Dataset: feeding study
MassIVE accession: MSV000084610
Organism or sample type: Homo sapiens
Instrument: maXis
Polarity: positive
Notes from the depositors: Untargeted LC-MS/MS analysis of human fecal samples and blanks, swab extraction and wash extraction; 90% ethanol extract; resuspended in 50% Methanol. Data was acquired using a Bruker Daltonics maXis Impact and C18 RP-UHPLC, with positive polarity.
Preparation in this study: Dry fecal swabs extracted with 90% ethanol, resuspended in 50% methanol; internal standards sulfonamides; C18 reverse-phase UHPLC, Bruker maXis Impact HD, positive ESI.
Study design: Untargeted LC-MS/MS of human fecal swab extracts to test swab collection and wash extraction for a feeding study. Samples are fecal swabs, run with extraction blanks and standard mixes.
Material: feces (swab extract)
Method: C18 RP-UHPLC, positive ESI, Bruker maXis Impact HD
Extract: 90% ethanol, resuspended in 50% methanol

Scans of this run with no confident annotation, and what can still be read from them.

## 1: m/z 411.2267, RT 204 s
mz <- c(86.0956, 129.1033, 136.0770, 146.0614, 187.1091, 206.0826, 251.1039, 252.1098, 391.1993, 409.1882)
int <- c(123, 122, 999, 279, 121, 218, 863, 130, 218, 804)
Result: Low-mass fragments fit 129.1033 C6H13N2O+, 86.0956 C5H12N+.

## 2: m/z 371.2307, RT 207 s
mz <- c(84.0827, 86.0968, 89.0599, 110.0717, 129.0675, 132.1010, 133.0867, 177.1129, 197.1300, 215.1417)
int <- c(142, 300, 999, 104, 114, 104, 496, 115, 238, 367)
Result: Low-mass fragments fit 89.0599 C4H9O2+, 86.0968 C5H12N+. Commonly read as 89.0599 (polyethylene glycol unit), 86.0968 (leucine or isoleucine immonium), though other structures fit.

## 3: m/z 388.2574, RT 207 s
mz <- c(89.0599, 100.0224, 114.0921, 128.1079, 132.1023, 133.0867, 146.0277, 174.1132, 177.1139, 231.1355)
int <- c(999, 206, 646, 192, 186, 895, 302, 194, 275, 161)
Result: Tentative composition C16H38NO9+. A better scan would help confirm this.
Fragment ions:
- 89.0599: C4H9O2+
- 133.0867: C6H13O3+
- 174.1132: C8H16NO3+

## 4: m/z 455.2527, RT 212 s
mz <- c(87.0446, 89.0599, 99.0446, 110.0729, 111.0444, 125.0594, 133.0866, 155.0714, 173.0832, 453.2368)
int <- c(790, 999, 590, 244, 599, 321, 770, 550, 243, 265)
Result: Low-mass fragments fit 89.0599 C4H9O2+, 87.0446 C4H7O2+. Commonly read as 89.0599 (polyethylene glycol unit), though other structures fit.

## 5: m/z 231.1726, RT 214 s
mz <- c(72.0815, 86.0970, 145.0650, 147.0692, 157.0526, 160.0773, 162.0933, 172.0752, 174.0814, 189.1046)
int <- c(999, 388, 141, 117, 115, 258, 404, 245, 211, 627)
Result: Tentative composition C11H23N2O3+. A better scan would help confirm this. Some main peaks are unassigned, so the spectrum may be mixed.

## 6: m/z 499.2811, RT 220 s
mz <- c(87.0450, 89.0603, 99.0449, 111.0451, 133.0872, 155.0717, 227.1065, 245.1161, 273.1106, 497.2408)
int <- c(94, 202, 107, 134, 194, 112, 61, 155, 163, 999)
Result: Tentative composition C22H43O12+.

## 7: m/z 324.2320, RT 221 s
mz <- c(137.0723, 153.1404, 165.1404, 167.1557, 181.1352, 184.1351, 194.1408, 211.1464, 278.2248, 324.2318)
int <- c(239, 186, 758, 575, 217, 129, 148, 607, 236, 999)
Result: Losses from the precursor: CH2O2 to 278.2248.

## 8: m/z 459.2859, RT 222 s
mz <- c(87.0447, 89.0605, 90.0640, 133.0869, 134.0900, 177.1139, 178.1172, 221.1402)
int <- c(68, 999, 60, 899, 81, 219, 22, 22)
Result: Low-mass fragments fit 89.0605 C4H9O2+, 87.0447 C4H7O2+. Commonly read as 89.0605 (polyethylene glycol unit), though other structures fit.

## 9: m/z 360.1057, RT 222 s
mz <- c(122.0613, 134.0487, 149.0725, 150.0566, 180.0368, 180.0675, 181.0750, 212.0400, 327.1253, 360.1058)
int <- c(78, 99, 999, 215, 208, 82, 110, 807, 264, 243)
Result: Likely Omeprazole sulfide 5-carboxylic acid, COc1ccc2nc(SCc3ncc(C(=O)O)c(OC)c3C)[nH]c2c1 (C17H17N3O4S, [M+H]+).

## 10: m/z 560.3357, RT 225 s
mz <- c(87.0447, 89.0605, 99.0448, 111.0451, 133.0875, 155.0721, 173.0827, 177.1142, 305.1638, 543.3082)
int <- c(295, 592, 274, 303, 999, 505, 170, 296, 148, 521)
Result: Tentative formulas, best first: C28H51NO8P+ (score 0.18, explains 100%). Losses from the precursor: NH3 to 543.3082. Low-mass fragments fit 89.0605 C4H9O2+, 87.0447 C4H7O2+. Commonly read as 89.0605 (polyethylene glycol unit), though other structures fit.

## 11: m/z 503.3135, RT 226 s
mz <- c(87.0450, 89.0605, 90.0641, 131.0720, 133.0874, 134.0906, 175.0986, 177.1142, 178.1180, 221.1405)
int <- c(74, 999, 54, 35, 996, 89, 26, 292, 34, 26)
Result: Low-mass fragments fit 89.0605 C4H9O2+, 87.0450 C4H7O2+. Commonly read as 89.0605 (polyethylene glycol unit), though other structures fit.

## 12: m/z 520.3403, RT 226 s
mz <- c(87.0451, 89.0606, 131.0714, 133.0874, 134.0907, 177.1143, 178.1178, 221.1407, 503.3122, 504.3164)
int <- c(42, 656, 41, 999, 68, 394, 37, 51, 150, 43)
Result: Tentative formulas, best first: C25H50N3O6S+ (score 0.21, explains 98%). Losses from the precursor: NH3 to 503.3122. Low-mass fragments fit 89.0606 C4H9O2+. Commonly read as 89.0606 (polyethylene glycol unit), though other structures fit.

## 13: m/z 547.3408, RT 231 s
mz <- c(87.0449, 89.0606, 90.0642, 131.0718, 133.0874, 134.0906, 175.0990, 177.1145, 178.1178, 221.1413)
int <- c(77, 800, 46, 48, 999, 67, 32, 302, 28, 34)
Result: Low-mass fragments fit 89.0606 C4H9O2+, 87.0449 C4H7O2+. Commonly read as 89.0606 (polyethylene glycol unit), though other structures fit.

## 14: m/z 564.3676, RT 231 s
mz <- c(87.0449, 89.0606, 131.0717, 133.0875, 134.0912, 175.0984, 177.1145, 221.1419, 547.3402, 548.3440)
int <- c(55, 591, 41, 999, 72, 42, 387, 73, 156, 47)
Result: Tentative formulas, best first: C27H54N3O7S+ (score 0.15, explains 100%). Losses from the precursor: NH3 to 547.3402. Low-mass fragments fit 89.0606 C4H9O2+, 87.0449 C4H7O2+. Commonly read as 89.0606 (polyethylene glycol unit), though other structures fit.

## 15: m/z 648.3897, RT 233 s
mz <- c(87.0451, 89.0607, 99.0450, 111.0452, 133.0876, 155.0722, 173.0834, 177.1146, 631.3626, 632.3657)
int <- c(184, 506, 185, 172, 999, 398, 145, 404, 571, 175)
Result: Tentative formulas, best first: C32H58NO12+ (score 0.17, explains 96%). Losses from the precursor: NH3 to 631.3626. Low-mass fragments fit 111.0452 C6H7O2+, 89.0607 C4H9O2+, 87.0451 C4H7O2+. Commonly read as 89.0607 (polyethylene glycol unit), though other structures fit.

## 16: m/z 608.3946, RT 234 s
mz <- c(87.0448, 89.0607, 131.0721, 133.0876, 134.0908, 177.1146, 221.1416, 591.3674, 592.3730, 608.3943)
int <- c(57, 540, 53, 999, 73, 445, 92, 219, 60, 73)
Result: Losses from the precursor: NH3 to 591.3674. Low-mass fragments fit 89.0607 C4H9O2+, 87.0448 C4H7O2+. Commonly read as 89.0607 (polyethylene glycol unit), though other structures fit.

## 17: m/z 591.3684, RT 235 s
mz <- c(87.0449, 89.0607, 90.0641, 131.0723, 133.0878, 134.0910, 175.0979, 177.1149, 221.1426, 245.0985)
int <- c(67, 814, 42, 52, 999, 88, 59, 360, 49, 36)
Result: Low-mass fragments fit 89.0607 C4H9O2+, 87.0449 C4H7O2+. Commonly read as 89.0607 (polyethylene glycol unit), though other structures fit.

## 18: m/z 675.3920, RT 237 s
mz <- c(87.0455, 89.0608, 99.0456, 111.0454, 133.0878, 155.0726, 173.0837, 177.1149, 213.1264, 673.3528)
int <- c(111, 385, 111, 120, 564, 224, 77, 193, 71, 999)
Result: Low-mass fragments fit 111.0454 C6H7O2+, 99.0456 C5H7O2+, 89.0608 C4H9O2+, 87.0455 C4H7O2+. Commonly read as 89.0608 (polyethylene glycol unit), though other structures fit.

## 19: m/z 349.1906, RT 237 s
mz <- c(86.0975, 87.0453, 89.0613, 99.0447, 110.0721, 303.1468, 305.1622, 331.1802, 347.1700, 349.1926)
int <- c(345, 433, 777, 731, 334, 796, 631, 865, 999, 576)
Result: Losses from the precursor: H2O to 331.1802, C2H6O to 303.1468. Low-mass fragments fit 87.0453 C4H7O2+, 86.0975 C5H12N+. Commonly read as 86.0975 (leucine or isoleucine immonium), though other structures fit.

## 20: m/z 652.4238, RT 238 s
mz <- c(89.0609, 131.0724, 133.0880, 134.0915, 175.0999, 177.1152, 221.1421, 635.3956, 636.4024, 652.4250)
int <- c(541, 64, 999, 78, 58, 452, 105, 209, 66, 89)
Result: Tentative formulas, best first: C32H62NO12+ (score 0.32, explains 95%). Losses from the precursor: NH3 to 635.3956. Low-mass fragments fit 89.0609 C4H9O2+. Commonly read as 89.0609 (polyethylene glycol unit), though other structures fit.

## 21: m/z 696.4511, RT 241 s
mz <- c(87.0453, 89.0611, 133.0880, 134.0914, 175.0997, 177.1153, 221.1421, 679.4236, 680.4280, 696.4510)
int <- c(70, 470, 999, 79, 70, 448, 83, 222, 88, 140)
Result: Losses from the precursor: NH3 to 679.4236. Low-mass fragments fit 89.0611 C4H9O2+, 87.0453 C4H7O2+. Commonly read as 89.0611 (polyethylene glycol unit), though other structures fit.

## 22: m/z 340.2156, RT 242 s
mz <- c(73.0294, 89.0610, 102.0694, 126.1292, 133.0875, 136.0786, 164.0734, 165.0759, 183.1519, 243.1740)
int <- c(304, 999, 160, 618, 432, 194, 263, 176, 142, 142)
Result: Low-mass fragments fit 89.0610 C4H9O2+, 73.0294 C3H5O2+. Commonly read as 89.0610 (polyethylene glycol unit), though other structures fit.

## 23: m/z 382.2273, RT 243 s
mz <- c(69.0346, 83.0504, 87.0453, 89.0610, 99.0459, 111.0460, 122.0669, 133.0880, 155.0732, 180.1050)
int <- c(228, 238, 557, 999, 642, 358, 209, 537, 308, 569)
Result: Low-mass fragments fit 89.0610 C4H9O2+, 87.0453 C4H7O2+, 83.0504 C5H7O+. Commonly read as 89.0610 (polyethylene glycol unit), though other structures fit.

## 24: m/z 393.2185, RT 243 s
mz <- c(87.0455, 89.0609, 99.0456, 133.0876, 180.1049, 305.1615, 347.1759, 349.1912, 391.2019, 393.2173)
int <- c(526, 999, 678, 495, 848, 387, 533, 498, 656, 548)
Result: Losses from the precursor: C2H6O to 347.1759. Low-mass fragments fit 89.0609 C4H9O2+, 87.0455 C4H7O2+. Commonly read as 89.0609 (polyethylene glycol unit), though other structures fit.

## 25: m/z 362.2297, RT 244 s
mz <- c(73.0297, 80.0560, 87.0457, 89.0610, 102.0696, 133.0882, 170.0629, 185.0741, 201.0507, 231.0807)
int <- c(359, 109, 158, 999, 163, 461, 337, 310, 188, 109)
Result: Low-mass fragments fit 89.0610 C4H9O2+, 73.0297 C3H5O2+. Commonly read as 89.0610 (polyethylene glycol unit), though other structures fit.

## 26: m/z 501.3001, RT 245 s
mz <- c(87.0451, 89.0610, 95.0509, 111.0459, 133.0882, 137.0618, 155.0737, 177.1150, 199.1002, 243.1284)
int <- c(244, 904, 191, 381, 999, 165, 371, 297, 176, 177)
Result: Low-mass fragments fit 89.0610 C4H9O2+, 87.0451 C4H7O2+. Commonly read as 89.0610 (polyethylene glycol unit), though other structures fit.

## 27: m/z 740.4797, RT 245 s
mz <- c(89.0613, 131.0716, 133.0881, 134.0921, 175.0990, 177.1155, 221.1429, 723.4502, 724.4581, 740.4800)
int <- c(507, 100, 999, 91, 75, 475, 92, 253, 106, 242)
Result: Tentative formulas, best first: C40H71NO9P+ (score 0.28, explains 97%). Losses from the precursor: NH3 to 723.4502. Low-mass fragments fit 89.0613 C4H9O2+. Commonly read as 89.0613 (polyethylene glycol unit), though other structures fit.

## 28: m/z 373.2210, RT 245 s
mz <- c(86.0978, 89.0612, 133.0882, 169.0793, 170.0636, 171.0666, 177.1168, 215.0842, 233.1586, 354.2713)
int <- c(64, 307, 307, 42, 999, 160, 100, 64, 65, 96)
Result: Low-mass fragments fit 89.0612 C4H9O2+, 86.0978 C5H12N+. Commonly read as 89.0612 (polyethylene glycol unit), though other structures fit.

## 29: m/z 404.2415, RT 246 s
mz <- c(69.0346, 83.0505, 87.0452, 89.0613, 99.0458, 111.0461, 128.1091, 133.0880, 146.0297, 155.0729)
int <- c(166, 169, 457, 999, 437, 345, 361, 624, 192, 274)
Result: Low-mass fragments fit 87.0452 C4H7O2+, 83.0505 C5H7O+.

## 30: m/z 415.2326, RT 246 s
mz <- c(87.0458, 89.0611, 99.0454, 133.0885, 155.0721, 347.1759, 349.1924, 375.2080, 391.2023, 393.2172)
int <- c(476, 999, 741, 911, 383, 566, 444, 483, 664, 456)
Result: Low-mass fragments fit 99.0454 C5H7O2+, 89.0611 C4H9O2+. Commonly read as 89.0611 (polyethylene glycol unit), though other structures fit.

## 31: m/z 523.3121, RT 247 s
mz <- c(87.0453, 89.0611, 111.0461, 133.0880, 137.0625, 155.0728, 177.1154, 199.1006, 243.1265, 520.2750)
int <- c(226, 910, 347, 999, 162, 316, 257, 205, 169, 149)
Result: Low-mass fragments fit 89.0611 C4H9O2+, 87.0453 C4H7O2+. Commonly read as 89.0611 (polyethylene glycol unit), though other structures fit.

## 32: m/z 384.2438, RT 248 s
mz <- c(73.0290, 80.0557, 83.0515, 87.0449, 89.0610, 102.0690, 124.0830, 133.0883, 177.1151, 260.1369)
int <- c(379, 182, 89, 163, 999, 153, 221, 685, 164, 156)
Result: Low-mass fragments fit 89.0610 C4H9O2+, 87.0449 C4H7O2+, 73.0290 C3H5O2+. Commonly read as 89.0610 (polyethylene glycol unit), though other structures fit.

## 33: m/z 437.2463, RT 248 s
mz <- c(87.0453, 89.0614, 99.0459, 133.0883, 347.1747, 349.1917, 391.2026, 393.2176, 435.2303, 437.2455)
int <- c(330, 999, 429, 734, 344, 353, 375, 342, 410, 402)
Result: Losses from the precursor: C2H6O to 391.2026. Low-mass fragments fit 87.0453 C4H7O2+.

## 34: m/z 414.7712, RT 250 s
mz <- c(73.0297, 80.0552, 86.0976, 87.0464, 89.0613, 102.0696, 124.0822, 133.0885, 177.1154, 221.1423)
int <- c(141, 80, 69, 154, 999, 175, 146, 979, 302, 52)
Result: Low-mass fragments fit 89.0613 C4H9O2+, 86.0976 C5H12N+, 73.0297 C3H5O2+. Commonly read as 89.0613 (polyethylene glycol unit), though other structures fit.
